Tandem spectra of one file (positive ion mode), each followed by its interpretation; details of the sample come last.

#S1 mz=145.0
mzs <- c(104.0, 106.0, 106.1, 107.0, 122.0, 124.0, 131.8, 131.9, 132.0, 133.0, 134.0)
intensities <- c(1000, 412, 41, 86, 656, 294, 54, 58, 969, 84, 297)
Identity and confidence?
Reads as inorganic or metal-containing ion. Observed at 9.4 min.

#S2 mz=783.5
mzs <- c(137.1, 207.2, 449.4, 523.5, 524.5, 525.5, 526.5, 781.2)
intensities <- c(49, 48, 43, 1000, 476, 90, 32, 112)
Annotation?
Tentative composition C39H76O13P+. Observed at 9.2 min.

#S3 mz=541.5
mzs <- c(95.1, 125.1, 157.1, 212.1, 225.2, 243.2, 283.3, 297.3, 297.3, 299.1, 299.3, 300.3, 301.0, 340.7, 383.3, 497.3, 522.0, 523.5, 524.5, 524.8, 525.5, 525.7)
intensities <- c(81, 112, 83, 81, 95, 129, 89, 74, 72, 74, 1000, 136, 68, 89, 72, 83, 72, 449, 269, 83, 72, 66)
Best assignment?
Tentative composition C33H65O5+. Observed at 9.0 min.

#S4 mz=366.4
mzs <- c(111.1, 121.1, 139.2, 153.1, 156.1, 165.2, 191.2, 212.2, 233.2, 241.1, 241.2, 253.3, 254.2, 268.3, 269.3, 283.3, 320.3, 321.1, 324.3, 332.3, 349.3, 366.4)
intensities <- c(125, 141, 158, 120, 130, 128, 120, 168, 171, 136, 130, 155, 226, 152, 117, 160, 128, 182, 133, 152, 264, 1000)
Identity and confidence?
Tentative composition C24H48NO+. This scan alone may not settle the call. Observed at 8.9 min.

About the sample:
Sample origin: Cutibacterium acnes
MS platform: maXis
Medium: BHI
Dataset: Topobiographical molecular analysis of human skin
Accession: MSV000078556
